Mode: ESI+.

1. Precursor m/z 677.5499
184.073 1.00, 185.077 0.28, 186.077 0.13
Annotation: Best ion formula, uncertain: C37H76N2O6P+. The selected precursor is its M+2 isotope peak. Observed at 2462 s.

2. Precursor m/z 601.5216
93.070 0.27 C7H9+, 95.086 1.00 C7H11+, 97.101 0.32 C7H13+, 107.086 0.27 C8H11+, 109.101 0.64 C8H13+, 111.117 0.13 C8H15+, 119.086 0.11 C9H11+, 121.101 0.51 C9H13+, 123.117 0.37 C9H15+, 133.101 0.14 C10H13+, 135.117 0.49 C10H15+, 137.132 0.16 C10H17+, 147.117 0.11 C11H15+, 149.132 0.26 C11H17+, 151.148 0.10 C11H19+, 161.132 0.15 C12H17+, 163.148 0.13 C12H19+, 175.148 0.09 C13H19+, 247.242 0.09 C18H31+, 263.237 0.18 C18H31O+, 265.252 0.24 C18H33O+, 601.519 0.85 C39H69O4+ precursor
Annotation: C39H69O4+; most likely C39H70O5 as [M+H-H2O]+. No structure assigned. Observed at 2499 s.

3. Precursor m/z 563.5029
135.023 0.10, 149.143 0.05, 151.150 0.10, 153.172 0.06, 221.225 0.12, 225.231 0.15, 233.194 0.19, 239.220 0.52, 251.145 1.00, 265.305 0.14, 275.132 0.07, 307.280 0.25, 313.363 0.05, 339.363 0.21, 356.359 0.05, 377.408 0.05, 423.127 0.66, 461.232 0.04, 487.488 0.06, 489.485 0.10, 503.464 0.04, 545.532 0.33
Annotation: The ion is C36H67O4+. A better scan would help confirm this. Observed at 2492 s.

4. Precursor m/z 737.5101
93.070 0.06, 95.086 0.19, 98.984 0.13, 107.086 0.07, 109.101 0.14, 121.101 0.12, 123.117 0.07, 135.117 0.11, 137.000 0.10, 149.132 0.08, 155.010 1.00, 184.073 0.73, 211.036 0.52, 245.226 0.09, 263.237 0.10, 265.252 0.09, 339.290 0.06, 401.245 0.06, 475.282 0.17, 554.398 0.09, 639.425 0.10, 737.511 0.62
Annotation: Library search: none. No formula scored well. Fragments with one fitting formula: 149.132 C11H17+, 135.117 C10H15+, 123.117 C9H15+, 121.101 C9H13+, 109.101 C8H13+, 107.086 C8H11+, 95.086 C7H11+, 93.070 C7H9+. Observed at 2493 s.

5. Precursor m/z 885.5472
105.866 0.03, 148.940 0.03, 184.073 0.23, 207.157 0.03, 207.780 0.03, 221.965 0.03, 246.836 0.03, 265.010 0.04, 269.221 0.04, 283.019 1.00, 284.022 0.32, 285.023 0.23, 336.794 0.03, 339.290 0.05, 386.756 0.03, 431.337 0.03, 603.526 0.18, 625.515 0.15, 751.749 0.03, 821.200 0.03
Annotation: Best ion formula, uncertain: C47H82O13P+. Observed at 2474 s.

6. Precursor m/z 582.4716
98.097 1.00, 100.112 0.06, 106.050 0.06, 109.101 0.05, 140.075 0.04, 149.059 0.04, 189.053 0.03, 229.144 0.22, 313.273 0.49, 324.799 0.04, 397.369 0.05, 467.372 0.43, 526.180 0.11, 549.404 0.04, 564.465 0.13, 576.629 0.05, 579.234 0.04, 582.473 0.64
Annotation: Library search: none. Candidate ion formulas, none certain: C34H64NO6+ (score 0.60, explains 64%). Under C34H64NO6+: fragments: 467.372 C28H51O5+, 397.369 C25H49O3+, 313.273 C19H37O3+, 229.144 C12H21O4+, 109.101 C8H13+. Observed at 2519 s.

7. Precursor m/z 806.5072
152.007 0.09 C3H3N3NaO3+, 184.073 0.02 C10H11NNaO+, 219.174 0.06 C15H23O+, 241.156 0.07 C15H22NaO+, 370.174 0.32 C18H25N3NaO4+, 588.341 0.19, 806.507 1.00 C48H69N3NaO6+ precursor
Annotation: [M+Na]+ of C48H69N3O6; a weak lead is CC(C)Cc1cc(Cn2c(=O)n(Cc3cc(CC(C)C)c(O)c(C(C)(C)C)c3)c(=O)n(Cc3cc(CC(C)C)c(O)c(C(C)(C)C)c3)c2=O)cc(C(C)(C)C)c1O or something close to it. Likely class: Benzene and substituted derivatives. Observed at 2453 s.
Ranked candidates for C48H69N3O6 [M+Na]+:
  Irganox 3114, CC(C)(C)c1cc(Cn2c(=O)n(Cc3cc(C(C)(C)C)c(O)c(C(C)(C)C)c3)c(=O)n(Cc3cc(C(C)(C)C)c(O)c(C(C)(C)C)c3)c2=O)cc(C(C)(C)C)c1O 0.30
  CC(C)Cc1cc(Cn2c(=O)n(Cc3cc(CC(C)C)c(O)c(C(C)(C)C)c3)c(=O)n(Cc3cc(CC(C)C)c(O)c(C(C)(C)C)c3)c2=O)cc(C(C)(C)C)c1O 0.03
  not listed 0.67

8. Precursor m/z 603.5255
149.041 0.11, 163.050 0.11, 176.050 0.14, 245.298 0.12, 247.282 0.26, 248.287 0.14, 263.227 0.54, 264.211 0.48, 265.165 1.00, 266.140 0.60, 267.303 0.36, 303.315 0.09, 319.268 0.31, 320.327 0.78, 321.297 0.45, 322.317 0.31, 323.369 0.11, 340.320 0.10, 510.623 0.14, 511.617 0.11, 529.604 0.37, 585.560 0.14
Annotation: Best ion formula, uncertain: C39H69O4+. The selected precursor is its M+2 isotope peak. Observed at 2478 s.

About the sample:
Source: Homo sapiens
Mass spectrometer: LTQ Orbitrap Velos
Extract: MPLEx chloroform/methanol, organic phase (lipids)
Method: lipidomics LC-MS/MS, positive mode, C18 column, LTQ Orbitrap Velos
Treatment: mock infection
Time: 36 h
Material: cultured lung cells, lipid extract
Strain: Calu-3
Title: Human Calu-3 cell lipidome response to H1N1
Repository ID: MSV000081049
